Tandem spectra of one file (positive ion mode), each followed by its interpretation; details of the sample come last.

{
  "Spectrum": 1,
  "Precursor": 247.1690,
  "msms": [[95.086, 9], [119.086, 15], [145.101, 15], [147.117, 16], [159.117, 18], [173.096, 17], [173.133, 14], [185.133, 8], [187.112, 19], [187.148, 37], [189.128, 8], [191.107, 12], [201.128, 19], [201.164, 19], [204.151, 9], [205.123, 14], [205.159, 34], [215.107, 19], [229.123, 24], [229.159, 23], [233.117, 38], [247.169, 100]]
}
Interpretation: The ion is C16H23O2+. Estimated probability 0.99. RT = 1005 s.
Fragment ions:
- 247.169 = precursor
- 229.159 = C16H21O+ loss of H2O
- 205.159 = C14H21O+ loss of C2H2O
- 205.123 = C13H17O2+ loss of C3H6
- 204.151 = C14H20O+•
- 201.164 = C15H21+ loss of CH2O2
- 201.128 = C14H17O+ loss of C2H6O
- 191.107 = C12H15O2+ loss of C4H8
- 189.128 = C13H17O+ loss of C3H6O
- 187.148 = C14H19+ loss of C2H4O2
- 187.112 = C13H15O+ loss of C3H8O
- 185.133 = C14H17+ loss of C2H6O2
- 173.133 = C13H17+ loss of C3H6O2
- 173.096 = C12H13O+ loss of C4H10O
- 159.117 = C12H15+ loss of C4H8O2
- 147.117 = C11H15+
- 145.101 = C11H13+
- 119.086 = C9H11+
- 95.086 = C7H11+

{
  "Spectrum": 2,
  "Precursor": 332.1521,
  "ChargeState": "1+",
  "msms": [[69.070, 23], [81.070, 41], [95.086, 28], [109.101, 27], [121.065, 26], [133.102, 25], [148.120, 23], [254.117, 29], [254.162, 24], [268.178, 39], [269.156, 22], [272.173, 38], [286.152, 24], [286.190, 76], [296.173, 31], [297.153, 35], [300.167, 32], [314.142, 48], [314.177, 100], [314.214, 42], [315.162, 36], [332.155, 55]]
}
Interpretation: Tentative composition C15H26NO5S+. This scan alone may not settle the call. RT = 1005 s

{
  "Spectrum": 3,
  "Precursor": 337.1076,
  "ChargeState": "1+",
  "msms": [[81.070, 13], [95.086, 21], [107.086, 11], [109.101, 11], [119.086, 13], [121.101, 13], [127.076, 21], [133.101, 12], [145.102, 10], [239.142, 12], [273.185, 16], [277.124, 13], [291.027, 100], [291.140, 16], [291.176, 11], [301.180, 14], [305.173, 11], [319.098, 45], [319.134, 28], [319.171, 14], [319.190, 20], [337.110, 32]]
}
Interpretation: Precursor loses H2O to 319.098. Low-mass fragments fit 133.101 C10H13+, 127.076 C7H11O2+, 121.101 C9H13+, 119.086 C9H11+, 109.101 C8H13+, 107.086 C8H11+, 95.086 C7H11+, 81.070 C6H9+. RT = 1007 s

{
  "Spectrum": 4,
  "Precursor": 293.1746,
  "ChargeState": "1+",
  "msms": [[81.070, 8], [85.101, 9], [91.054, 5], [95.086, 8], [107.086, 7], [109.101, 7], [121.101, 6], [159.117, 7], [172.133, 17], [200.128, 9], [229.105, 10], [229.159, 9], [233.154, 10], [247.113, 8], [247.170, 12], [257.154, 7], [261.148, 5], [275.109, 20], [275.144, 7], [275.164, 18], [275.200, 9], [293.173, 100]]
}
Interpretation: Precursor loses H2O to 275.164, CH2O2 to 247.170, C2H4O2 to 233.154, CH2O2 + H2O to 229.159. Low-mass fragments fit 172.133 C9H18NO2+, 159.117 C12H15+, 121.101 C9H13+, 109.101 C8H13+, 107.086 C8H11+, 95.086 C7H11+, 91.054 C7H7+, 85.101 C6H13+, 81.070 C6H9+. Commonly read as 91.054 (benzyl or tropylium), though other structures fit. RT = 1007 s

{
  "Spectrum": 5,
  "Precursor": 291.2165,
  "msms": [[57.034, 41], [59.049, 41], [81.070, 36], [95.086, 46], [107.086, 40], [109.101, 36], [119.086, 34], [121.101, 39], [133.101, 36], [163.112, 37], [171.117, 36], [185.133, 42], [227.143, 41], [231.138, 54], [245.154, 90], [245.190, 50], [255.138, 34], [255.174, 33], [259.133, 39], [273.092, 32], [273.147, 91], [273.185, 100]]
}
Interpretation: Tentative composition C15H31O5+. This scan alone may not settle the call. RT = 1007 s

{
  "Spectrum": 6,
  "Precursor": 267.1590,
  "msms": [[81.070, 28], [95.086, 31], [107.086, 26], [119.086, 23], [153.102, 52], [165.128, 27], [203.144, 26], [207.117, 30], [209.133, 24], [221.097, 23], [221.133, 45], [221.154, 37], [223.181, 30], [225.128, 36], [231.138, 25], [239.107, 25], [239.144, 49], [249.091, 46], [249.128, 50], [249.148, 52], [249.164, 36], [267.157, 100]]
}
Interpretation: The ion is C15H23O4+. RT = 1008 s

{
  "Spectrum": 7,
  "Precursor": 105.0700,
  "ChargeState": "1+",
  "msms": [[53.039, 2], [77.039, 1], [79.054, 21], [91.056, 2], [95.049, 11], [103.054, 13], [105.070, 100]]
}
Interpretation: The ion is C8H9+. RT = 1009 s

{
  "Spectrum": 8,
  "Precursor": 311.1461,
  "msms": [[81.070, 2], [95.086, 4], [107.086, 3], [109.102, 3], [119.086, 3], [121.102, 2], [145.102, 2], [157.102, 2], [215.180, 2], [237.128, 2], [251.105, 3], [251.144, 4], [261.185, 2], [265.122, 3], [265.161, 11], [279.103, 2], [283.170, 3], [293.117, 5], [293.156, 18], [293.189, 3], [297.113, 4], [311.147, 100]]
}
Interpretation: Tentative composition C14H24NaO6+. This spectrum alone may not be enough to confirm it. RT = 1009 s

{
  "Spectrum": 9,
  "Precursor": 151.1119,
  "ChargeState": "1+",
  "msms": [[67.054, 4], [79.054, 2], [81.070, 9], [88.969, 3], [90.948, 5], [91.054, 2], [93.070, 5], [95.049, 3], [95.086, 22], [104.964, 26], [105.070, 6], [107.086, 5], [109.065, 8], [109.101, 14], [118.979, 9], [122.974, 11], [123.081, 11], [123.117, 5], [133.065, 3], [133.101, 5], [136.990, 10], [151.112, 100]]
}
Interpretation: Tentative composition C10H15O+. Estimated probability 0.56. RT = 1010 s.
Fragment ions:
- 151.112 = precursor
- 133.101 = C10H13+ loss of H2O
- 123.117 = C9H15+ loss of CO
- 123.081 = C8H11O+ loss of C2H4
- 109.101 = C8H13+ loss of C2H2O
- 109.065 = C7H9O+ loss of C3H6
- 107.086 = C8H11+ loss of C2H4O
- 105.070 = C8H9+ loss of C2H6O
- 95.086 = C7H11+ loss of C3H4O
- 95.049 = C6H7O+ loss of C4H8
- 93.070 = C7H9+ loss of C3H6O
- 91.054 = C7H7+ loss of C3H8O
- 81.070 = C6H9+ loss of C4H6O
- 79.054 = C6H7+ loss of C4H8O
- 67.054 = C5H7+ loss of C5H8O

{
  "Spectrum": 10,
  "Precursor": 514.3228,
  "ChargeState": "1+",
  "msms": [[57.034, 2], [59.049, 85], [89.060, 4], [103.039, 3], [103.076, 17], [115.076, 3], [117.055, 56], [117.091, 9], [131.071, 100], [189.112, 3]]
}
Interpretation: C23H48NO11+; most likely C23H44O11 as [M+NH4]+. No structure assigned. Estimated probability 0.90. RT = 1010 s.
Fragment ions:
- 131.071 = C6H11O3+
- 117.091 = C6H13O2+
- 117.055 = C5H9O3+
- 103.076 = C5H11O2+
- 89.060 = C4H9O2+
- 59.049 = C3H7O+

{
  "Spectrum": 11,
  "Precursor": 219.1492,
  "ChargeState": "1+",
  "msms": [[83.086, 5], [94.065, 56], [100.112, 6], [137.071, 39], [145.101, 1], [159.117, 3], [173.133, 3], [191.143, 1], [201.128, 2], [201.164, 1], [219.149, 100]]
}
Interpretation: Likely 1-cyclohexyl-3-phenylurea, O=C(Nc1ccccc1)NC1CCCCC1 (C13H18N2O, [M+H]+). Likely class: Benzene and substituted derivatives. Estimated probability 0.77. RT = 1010 s.
Chance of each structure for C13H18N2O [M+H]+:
- 1-cyclohexyl-3-phenylurea, O=C(Nc1ccccc1)NC1CCCCC1: 77%
- none of these: 23%
Fragment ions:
- 219.149 = precursor
- 159.117 = C12H15+ loss of CH4N2O
- 137.071 = C7H9N2O+ loss of C6H10
- 100.112 = C6H14N+
- 94.065 = C6H8N+
- 83.086 = C6H11+

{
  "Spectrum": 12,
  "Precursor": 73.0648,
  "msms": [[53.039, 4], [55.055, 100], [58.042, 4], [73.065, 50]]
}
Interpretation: C4H9O+; most likely C4H8O as [M+H]+. No structure assigned. Likely class: Organooxygen compounds. Estimated probability 0.95. RT = 1010 s.
Chance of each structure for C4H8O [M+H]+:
- Butanone, CCC(C)=O: 47%
- 2-methylpropanal, CC(C)C=O: 11%
- none of these: 42%
Fragment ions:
- 73.065 = precursor
- 55.055 = C4H7+ loss of H2O

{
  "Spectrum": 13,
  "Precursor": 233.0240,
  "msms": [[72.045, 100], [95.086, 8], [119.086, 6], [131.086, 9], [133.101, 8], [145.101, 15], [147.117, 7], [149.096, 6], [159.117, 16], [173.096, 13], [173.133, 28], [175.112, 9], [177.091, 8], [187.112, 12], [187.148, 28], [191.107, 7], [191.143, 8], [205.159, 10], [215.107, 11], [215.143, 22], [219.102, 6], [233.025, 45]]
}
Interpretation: Tentatively Diuron, CN(C)C(=O)Nc1ccc(Cl)c(Cl)c1 (C9H10Cl2N2O, [M+H]+). RT = 1010 s

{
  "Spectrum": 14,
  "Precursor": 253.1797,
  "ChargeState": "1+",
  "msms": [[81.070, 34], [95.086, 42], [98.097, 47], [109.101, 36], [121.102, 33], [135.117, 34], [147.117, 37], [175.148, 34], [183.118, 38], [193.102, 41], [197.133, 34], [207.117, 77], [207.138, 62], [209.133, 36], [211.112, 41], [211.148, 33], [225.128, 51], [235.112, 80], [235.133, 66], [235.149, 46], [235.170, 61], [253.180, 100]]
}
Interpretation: Tentative composition C15H25O3+. Estimated probability 0.63. RT = 1012 s.
Fragment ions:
- 253.180 = precursor
- 235.170 = C15H23O2+ loss of H2O
- 207.138 = C13H19O2+ loss of C2H6O
- 183.118 = C14H15+ loss of CH10O3
- 175.148 = C13H19+ loss of C2H6O3
- 147.117 = C11H15+
- 135.117 = C10H15+
- 121.102 = C9H13+
- 109.101 = C8H13+
- 95.086 = C7H11+
- 81.070 = C6H9+

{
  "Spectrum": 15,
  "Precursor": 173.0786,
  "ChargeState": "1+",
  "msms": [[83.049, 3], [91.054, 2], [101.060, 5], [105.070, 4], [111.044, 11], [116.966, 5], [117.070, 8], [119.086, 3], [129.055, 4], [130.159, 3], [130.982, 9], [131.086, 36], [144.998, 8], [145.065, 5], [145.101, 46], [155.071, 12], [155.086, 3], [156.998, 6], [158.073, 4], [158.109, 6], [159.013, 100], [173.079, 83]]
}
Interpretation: Tentative composition C6H14NaO4+. Another ion of the same compound would help confirm this. RT = 1013 s

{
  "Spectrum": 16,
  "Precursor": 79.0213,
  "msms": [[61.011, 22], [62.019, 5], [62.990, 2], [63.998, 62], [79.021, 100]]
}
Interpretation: C2H6OS, seen as [M+H]+; assigned to Dimethyl sulfoxide, C[S+](C)[O-]. Estimated probability 0.90. RT = 1014 s.
Chance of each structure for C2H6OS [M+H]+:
- Dimethyl sulfoxide, C[S+](C)[O-]: 90%
- none of these: 10%
Fragment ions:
- 79.021 = precursor
- 61.011 = C2H5S+ loss of H2O

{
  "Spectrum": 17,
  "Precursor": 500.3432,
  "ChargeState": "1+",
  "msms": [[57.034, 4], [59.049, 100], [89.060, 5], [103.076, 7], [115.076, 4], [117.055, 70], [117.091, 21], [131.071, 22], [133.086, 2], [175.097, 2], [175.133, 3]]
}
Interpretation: C23H50NO10+; most likely C23H46O10 as [M+NH4]+. No structure assigned. Estimated probability 0.85. RT = 1014 s.
Chance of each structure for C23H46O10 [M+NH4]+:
- CC(O)COC(C)COC(C)COC(C)COC(C)COC(C)COC(C)COCC(=O)O (in silico): 14%
- CC(CO)OCC(C)OCC(C)OCC(C)OCC(C)OCC(C)OCC(C)OCC(=O)O (in silico): 4%
- none of these: 82%
Fragment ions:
- 131.071 = C6H11O3+
- 117.091 = C6H13O2+
- 117.055 = C5H9O3+
- 103.076 = C5H11O2+
- 89.060 = C4H9O2+
- 59.049 = C3H7O+

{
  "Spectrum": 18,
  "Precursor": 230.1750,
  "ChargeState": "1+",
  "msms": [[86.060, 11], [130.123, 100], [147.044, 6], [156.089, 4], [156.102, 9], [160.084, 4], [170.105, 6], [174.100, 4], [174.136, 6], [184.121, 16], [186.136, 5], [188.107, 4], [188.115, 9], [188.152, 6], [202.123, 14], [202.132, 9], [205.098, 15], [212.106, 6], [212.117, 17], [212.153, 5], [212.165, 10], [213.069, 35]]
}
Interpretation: Tentatively Icaridin, CCC(C)OC(=O)N1CCCCC1CCO or a related isomer (C12H23NO3, [M+H]+). Likely class: Piperidines. Estimated probability 0.58. RT = 1015 s.
Chance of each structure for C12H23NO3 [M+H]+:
- Icaridin, CCC(C)OC(=O)N1CCCCC1CCO: 42%
- none of these: 58%
Fragment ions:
- 212.165 = C12H22NO2+ loss of H2O
- 156.102 = C8H14NO2+ loss of C4H10O
- 130.123 = C7H16NO+
- 86.060 = C4H8NO+

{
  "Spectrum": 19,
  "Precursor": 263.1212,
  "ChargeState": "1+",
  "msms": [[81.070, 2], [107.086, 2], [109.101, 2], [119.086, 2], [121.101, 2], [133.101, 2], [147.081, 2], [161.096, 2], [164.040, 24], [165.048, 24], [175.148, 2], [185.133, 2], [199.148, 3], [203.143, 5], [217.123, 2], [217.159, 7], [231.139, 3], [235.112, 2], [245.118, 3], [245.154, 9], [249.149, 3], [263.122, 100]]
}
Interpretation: Low-mass fragments fit 133.101 C10H13+, 121.101 C9H13+, 119.086 C9H11+, 109.101 C8H13+, 107.086 C8H11+, 81.070 C6H9+. RT = 1015 s

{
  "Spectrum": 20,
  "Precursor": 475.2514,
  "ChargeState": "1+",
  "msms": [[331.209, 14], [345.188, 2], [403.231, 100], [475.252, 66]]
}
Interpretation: C21H40NaO10+; most likely C21H40O10 as [M+Na]+. No structure assigned. Likely class: Carboxylic acids and derivatives. Estimated probability 0.84. RT = 1017 s.
Fragment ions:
- 475.252 = precursor
- 403.231 = C18H36NaO8+ loss of C3H4O2
- 331.209 = C15H32NaO6+

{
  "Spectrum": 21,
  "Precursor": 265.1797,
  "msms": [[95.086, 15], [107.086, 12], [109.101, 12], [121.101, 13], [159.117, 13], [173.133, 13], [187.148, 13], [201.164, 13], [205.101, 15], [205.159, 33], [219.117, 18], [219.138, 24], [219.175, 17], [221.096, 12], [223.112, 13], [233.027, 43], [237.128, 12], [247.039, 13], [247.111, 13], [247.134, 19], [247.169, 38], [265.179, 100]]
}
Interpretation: The ion is C16H25O3+. Estimated probability 0.99. RT = 1018 s.
Fragment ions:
- 265.179 = precursor
- 247.169 = C16H23O2+ loss of H2O
- 219.175 = C15H23O+ loss of CH2O2
- 219.138 = C14H19O2+ loss of C2H6O
- 205.159 = C14H21O+ loss of C2H4O2
- 201.164 = C15H21+ loss of CH2O2 + H2O
- 187.148 = C14H19+ loss of C2H6O3
- 173.133 = C13H17+ loss of C3H8O3
- 159.117 = C12H15+
- 121.101 = C9H13+
- 109.101 = C8H13+
- 107.086 = C8H11+
- 95.086 = C7H11+

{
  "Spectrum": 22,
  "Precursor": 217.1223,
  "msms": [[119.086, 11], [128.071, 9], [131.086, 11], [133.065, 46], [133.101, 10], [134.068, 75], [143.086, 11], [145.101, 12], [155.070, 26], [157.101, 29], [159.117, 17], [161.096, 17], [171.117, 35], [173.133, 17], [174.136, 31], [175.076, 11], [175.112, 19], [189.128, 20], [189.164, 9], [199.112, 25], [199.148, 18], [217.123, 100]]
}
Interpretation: The ion is C14H17O2+. Estimated probability 0.99. RT = 1019 s.
Fragment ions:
- 217.123 = precursor
- 199.112 = C14H15O+ loss of H2O
- 189.128 = C13H17O+ loss of CO
- 175.112 = C12H15O+ loss of C2H2O
- 175.076 = C11H11O2+ loss of C3H6
- 173.133 = C13H17+ loss of CO2
- 171.117 = C13H15+ loss of CH2O2
- 161.096 = C11H13O+ loss of C3H4O
- 159.117 = C12H15+ loss of C2H2O2
- 157.101 = C12H13+ loss of C2H4O2
- 145.101 = C11H13+ loss of C3H4O2
- 143.086 = C11H11+ loss of C3H6O2
- 133.101 = C10H13+ loss of C4H4O2
- 133.065 = C9H9O+ loss of C5H8O
- 131.086 = C10H11+ loss of C4H6O2
- 119.086 = C9H11+ loss of C5H6O2

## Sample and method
Mass spectrometer: Q Exactive HF
Study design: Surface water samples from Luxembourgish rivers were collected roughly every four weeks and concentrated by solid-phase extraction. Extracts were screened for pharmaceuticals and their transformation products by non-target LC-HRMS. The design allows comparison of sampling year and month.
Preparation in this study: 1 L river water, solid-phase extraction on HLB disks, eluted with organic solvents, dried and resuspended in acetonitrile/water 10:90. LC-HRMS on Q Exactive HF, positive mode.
Run details: extract: solid-phase extraction (HLB disk), acetonitrile/water 10:90; material: river surface water; setting: river, Luxembourg monitoring; method: LC-HRMS Q Exactive HF, positive mode
Project: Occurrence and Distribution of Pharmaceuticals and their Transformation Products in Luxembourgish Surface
